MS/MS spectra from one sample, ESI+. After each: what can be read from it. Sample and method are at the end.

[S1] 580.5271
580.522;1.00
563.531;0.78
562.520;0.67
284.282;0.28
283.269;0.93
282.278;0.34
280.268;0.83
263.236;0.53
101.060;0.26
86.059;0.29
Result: Small ions: 101.060 C5H9O2+, 86.059 C4H8NO+. Retention time: 9.2 min.

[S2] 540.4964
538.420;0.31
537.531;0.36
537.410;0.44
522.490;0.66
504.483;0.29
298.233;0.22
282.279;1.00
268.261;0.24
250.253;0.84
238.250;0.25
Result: Ion formula probably C33H66NO4+. Estimated probability 0.88. Retention time: 9.2 min.
Peak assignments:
- 250.253 C17H32N+
- 268.261 C17H34NO+
- 282.279 C18H36NO+
- 522.490 C33H64NO3+ loss of H2O

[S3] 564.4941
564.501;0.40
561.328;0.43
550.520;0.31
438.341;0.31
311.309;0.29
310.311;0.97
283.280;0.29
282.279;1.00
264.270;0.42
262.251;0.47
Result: Tentatively the lipid Cer 33:0;O3 (C33H67NO4, [M+Na]+). Another ion of the same compound would help confirm this. Estimated probability 0.62. Retention time: 9.4 min.
Peak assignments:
- 264.270 C18H34N+
- 282.279 C18H36NO+
- 310.311 C20H40NO+
- 564.501 precursor

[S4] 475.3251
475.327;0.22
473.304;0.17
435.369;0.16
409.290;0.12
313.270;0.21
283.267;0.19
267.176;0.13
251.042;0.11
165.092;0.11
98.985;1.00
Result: Precursor loses C6H10O5 to 313.270. Retention time: 9.6 min.

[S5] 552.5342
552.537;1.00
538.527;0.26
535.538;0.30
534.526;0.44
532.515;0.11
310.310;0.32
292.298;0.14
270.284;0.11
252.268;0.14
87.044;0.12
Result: Tentatively the lipid Cer 35:1;O2 (C35H69NO3, [M+H]+). Retention time: 9.7 min.

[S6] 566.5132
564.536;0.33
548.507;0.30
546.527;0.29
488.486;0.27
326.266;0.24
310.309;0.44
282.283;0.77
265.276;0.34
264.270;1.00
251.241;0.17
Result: Ion formula probably C35H68NO4+. This scan alone may not settle the call. Retention time: 9.8 min.

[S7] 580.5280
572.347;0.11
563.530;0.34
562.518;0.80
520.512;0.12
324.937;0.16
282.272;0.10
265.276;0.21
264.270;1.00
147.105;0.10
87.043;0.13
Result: The ion is C36H70NO4+. This scan alone may not settle the call. Retention time: 10.0 min.

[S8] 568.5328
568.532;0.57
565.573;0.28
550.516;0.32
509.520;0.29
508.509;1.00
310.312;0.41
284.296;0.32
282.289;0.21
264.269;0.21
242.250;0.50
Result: Ion formula probably C35H70NO4+. This scan alone may not settle the call. Retention time: 10.1 min.

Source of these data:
Source: Homo sapiens
Acquired on: maXis
Study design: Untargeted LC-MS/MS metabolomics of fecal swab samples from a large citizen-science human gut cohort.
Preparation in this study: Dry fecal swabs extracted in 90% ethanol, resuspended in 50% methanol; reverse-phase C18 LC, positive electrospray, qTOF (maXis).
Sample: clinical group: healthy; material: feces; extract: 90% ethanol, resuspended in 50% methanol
Title: AmericanGut3K dataset
